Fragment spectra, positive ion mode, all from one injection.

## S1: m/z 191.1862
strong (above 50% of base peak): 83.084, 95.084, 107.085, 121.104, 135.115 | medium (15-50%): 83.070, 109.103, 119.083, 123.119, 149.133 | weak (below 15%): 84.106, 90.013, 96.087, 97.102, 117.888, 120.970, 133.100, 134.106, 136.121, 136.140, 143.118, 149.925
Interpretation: No confident formula. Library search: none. Observed at 1145 s.

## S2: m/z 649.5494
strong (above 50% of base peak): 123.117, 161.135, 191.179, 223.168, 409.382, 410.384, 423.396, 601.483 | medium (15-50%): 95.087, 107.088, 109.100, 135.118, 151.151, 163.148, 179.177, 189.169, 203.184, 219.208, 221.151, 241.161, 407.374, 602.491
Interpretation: Fragments with one fitting formula: 135.118 C10H15+, 95.087 C7H11+. No confident formula. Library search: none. Observed at 1156 s.

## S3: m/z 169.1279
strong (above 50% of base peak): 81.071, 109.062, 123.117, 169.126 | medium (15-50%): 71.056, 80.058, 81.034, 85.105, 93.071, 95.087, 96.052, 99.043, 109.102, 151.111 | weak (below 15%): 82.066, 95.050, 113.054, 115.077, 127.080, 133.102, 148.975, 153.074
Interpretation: Precursor loses C3H6 to 127.080. No confident formula. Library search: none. Observed at 1149 s.

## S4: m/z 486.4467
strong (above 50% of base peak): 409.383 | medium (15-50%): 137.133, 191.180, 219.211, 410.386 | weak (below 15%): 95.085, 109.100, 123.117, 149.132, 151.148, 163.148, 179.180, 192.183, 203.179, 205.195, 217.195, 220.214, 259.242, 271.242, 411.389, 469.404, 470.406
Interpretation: Fragments with one fitting formula: 137.133 C10H17+, 123.117 C9H15+. No confident formula. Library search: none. Observed at 1108 s.

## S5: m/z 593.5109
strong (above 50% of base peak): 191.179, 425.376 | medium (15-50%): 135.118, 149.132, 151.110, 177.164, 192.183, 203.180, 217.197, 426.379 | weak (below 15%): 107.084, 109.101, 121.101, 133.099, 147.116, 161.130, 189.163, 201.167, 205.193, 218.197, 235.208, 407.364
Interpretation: Ion formula probably C37H69O5+. Observed at 1163 s.
Fragment ions: 107.084 C8H11+ | 109.101 C8H13+ | 133.099 C10H13+ | 135.118 C10H15+ | 147.116 C11H15+ | 151.110 C10H15O+ | 161.130 C12H17+ | 177.164 C13H21+ | 189.163 C14H21+ | 203.180 C15H23+ | 205.193 C15H25+ | 217.197 C16H25+ | 235.208 C16H27O+

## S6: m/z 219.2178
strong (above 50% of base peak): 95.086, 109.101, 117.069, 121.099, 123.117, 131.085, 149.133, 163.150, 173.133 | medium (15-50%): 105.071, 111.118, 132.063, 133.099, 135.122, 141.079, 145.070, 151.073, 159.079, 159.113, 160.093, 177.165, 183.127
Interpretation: No confident formula. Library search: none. Observed at 1149 s.

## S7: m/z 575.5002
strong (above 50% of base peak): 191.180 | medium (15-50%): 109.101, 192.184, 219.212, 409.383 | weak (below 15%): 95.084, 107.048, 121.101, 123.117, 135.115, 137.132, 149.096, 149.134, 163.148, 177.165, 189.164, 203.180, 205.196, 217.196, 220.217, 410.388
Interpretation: Ion formula probably C37H67O4+. This scan alone may not settle the call. Confidence 0.74. Observed at 1177 s.
Fragment ions: 95.084 C7H11+ | 107.048 C7H7O+ | 109.101 C8H13+ | 123.117 C9H15+ | 135.115 C10H15+ | 149.096 C10H13O+ | 189.164 C14H21+ | 203.180 C15H23+ | 205.196 C15H25+ | 217.196 C16H25+ | 219.212 C16H27+

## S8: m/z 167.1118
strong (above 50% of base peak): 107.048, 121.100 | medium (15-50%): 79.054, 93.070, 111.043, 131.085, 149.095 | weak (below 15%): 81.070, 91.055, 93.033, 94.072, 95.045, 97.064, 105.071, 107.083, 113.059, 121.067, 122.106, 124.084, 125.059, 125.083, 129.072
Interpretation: No confident formula. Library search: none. Observed at 1168 s.

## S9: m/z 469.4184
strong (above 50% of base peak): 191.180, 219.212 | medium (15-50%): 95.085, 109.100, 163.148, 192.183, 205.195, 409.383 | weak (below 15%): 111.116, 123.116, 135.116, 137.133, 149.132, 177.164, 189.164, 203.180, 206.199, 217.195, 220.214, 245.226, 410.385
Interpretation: Ranked ion formulas (unconfirmed): C31H53N2O+ 0.10. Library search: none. Observed at 1108 s.

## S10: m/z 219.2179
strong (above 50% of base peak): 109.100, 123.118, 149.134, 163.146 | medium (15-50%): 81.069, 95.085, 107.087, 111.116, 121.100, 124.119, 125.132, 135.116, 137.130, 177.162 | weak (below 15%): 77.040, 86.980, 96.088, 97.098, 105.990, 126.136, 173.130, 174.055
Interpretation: No confident formula. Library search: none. Observed at 1112 s.

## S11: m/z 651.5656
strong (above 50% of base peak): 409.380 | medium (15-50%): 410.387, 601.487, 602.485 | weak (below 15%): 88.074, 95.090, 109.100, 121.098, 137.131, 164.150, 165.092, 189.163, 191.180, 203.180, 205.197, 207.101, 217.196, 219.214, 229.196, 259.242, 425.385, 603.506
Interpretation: Fragments with one fitting formula: 88.074 C4H10NO+. Ranked ion formulas (unconfirmed): C39H75N2O5+ 0.17. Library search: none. Observed at 1165 s.

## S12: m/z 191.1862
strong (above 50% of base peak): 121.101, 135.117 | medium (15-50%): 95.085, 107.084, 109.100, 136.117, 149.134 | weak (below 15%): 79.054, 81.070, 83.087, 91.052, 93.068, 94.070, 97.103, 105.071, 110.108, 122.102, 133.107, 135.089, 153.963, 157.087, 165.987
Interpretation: No confident formula. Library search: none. Observed at 1113 s.

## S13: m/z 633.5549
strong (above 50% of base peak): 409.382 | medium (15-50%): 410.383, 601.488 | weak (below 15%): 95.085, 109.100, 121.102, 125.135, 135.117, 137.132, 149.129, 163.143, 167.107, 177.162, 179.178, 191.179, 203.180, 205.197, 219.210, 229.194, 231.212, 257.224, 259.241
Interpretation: Fragments with one fitting formula: 135.117 C10H15+. No confident formula. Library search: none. Observed at 1169 s.

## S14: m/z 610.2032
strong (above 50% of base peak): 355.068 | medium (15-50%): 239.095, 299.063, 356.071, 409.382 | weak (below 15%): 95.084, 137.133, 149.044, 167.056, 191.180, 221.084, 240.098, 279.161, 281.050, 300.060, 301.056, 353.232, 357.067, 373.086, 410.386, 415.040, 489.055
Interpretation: Reads as siloxane background ion. Confidence 0.95. Observed at 1137 s.

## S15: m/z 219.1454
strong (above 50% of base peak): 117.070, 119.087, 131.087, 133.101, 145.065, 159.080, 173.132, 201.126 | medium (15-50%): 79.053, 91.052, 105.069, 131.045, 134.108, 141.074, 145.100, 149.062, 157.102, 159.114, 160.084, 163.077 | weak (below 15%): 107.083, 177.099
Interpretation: Precursor loses C3H6 to 177.099. No confident formula. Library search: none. Observed at 1153 s.

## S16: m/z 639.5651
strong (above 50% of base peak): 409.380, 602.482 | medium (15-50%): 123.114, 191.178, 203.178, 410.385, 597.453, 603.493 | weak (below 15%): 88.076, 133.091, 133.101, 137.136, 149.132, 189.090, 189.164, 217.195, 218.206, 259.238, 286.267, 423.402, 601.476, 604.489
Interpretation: Fragments with one fitting formula: 88.076 C4H10NO+. No confident formula. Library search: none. Observed at 1108 s.

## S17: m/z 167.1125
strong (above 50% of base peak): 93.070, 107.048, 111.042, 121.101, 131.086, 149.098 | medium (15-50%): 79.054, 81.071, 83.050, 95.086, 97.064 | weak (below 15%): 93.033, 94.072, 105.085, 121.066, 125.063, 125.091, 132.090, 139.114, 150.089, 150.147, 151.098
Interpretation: No confident formula. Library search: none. Observed at 1116 s.

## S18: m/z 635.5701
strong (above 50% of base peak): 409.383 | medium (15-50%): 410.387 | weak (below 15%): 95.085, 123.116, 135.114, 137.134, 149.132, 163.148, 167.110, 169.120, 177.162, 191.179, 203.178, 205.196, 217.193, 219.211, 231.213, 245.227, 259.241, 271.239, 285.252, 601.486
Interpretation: Fragments with one fitting formula: 137.134 C10H17+. Ranked ion formulas (unconfirmed): C44H75O2+ 0.23. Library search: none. Observed at 1137 s.

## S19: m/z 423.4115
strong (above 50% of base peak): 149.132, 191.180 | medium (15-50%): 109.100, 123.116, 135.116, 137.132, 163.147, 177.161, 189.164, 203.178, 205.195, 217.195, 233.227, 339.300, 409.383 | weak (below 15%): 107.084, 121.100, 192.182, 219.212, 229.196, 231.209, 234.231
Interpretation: No confident formula. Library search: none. Observed at 1141 s.

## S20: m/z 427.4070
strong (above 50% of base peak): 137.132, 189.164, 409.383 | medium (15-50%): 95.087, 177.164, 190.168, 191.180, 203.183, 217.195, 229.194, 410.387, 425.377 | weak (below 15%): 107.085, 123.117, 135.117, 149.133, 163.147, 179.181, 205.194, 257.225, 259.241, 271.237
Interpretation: Fragments with one fitting formula: 95.087 C7H11+. No confident formula. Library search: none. Observed at 1133 s.

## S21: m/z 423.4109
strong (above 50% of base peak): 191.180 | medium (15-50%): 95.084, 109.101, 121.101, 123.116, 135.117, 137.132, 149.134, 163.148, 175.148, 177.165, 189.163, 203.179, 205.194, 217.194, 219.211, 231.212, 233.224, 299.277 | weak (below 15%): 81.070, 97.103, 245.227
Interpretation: Fragments with one fitting formula: 97.103 C7H13+. No confident formula. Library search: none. Observed at 1174 s.

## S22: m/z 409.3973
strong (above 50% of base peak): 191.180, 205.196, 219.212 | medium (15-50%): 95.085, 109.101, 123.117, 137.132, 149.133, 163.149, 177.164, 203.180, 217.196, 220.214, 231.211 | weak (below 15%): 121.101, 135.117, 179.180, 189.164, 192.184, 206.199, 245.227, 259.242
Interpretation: No confident formula. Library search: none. Observed at 1129 s.

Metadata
Organism: Euphorbia globosa
Acquired on: Maxis II q-TOF
Preparation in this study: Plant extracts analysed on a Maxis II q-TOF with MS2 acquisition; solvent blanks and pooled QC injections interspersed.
Title: Various plant parts
MassIVE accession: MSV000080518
